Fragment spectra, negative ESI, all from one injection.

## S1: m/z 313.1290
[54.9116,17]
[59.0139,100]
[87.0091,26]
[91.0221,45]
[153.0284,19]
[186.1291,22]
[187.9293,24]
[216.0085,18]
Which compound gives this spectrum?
Tentative composition C15H21O7-. This ion alone may not settle the call. The spectrum may be mixed. tR 972 s. Energy setting: 30.

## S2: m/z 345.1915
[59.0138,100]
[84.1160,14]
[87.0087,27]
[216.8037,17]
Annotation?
Tentative composition C17H29O7-. Estimated probability 0.74. The spectrum may be mixed. tR 983 s. Energy setting: 30.

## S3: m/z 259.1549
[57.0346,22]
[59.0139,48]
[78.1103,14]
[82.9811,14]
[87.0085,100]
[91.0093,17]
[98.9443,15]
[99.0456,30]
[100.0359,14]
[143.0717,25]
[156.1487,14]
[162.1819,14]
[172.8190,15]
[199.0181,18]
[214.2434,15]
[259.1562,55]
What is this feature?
Main product ions: 87.0085 C3H3O3-, 59.0139 C2H3O2-. Tentative composition C13H23O5-. Estimated probability 0.68. The spectrum may be mixed. tR 985 s. Energy setting: 30.

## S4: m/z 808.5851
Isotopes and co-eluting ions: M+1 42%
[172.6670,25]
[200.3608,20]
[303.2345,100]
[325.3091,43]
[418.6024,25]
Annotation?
The ion is C46H83NO8P-. tR 988 s. Energy setting: 30.

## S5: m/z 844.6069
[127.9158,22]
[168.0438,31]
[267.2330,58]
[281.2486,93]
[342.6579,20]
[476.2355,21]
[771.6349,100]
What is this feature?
Assigned ions: 281.2486 C18H33O2-, 267.2330 C17H31O2-. Likely formula C45H86NO8P ([M+HCOO]-, ion C46H87NO10P-). Class: Glycerophospholipids. Estimated probability 0.74. tR 990 s. Energy setting: 30.

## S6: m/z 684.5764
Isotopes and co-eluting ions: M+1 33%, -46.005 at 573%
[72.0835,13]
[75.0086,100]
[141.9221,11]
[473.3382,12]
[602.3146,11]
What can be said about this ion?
Tentative composition C40H78NO7-. This ion alone may not settle the call. Estimated probability 0.72. tR 996 s. Energy setting: 30.

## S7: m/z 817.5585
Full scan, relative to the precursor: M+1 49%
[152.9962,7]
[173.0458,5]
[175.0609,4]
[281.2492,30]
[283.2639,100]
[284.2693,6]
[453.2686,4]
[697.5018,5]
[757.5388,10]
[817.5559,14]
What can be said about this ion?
Precursor loses C2H4O2 to 757.5388. No confident formula. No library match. tR 1001 s. Energy setting: 30.

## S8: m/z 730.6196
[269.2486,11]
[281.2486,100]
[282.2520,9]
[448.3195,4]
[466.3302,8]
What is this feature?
Candidate ion formulas, none certain: C42H84NO8- 0.79. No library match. The spectrum may be mixed. tR 1004 s. Energy setting: 30.

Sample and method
Mass spectrometer: Thermo Orbitrap ID-X Tribrid
Run type: pooled QC
Method: negative mode lipidomics, C18
This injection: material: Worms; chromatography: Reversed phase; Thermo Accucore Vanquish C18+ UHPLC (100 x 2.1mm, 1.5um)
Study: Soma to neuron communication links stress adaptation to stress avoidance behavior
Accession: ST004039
